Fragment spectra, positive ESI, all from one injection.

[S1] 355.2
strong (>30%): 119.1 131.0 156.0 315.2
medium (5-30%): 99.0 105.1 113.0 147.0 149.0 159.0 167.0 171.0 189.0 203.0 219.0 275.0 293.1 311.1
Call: Tentative composition C20H28NaO4+. The call may need more than this one scan. tR 5.5 min.

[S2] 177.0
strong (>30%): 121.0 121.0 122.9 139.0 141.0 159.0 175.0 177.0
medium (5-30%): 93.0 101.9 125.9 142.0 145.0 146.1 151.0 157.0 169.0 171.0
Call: Likely inorganic or metal-containing ion. This scan alone may not settle the call. Confidence 0.74. tR 5.7 min.

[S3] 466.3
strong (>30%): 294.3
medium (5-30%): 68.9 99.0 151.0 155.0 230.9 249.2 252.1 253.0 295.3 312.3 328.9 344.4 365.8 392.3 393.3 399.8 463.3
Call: A weak lead: LPE O-18:1, C23H48NO6P, [M+H]+. tR 7.0 min.

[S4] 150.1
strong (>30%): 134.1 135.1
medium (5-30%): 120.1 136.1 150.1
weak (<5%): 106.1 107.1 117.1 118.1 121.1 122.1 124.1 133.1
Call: Tentative composition C10H16N+. Confidence 0.90. tR 7.1 min.

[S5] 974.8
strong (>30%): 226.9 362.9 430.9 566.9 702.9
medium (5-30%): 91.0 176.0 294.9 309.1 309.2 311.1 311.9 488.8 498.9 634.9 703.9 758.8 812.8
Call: Tentative composition C63H108NO6+. This scan alone may not settle the call. tR 11.9 min.

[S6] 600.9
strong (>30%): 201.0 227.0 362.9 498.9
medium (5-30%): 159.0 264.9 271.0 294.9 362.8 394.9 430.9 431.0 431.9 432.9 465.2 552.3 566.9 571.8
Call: Likely inorganic or metal-containing ion. This scan alone may not settle the call. Confidence 0.78. tR 12.9 min.

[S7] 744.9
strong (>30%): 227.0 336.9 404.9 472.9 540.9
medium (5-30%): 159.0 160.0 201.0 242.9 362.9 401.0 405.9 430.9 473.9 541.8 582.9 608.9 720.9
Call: Reads as salt cluster ion (C9H11N2O22Na9K+). Confidence 0.53. tR 13.2 min.

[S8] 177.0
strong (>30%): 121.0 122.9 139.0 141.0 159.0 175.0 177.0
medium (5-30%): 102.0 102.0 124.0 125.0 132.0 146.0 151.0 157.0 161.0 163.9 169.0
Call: Likely inorganic or metal-containing ion. This scan alone may not settle the call. Confidence 0.70. tR 13.9 min.

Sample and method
Species: Acropora yongei
Instrument: maXis
Method: C18 UPLC, positive ESI, maXis Q-TOF
Material: coral tissue extract
Extract: 70% methanol
Title: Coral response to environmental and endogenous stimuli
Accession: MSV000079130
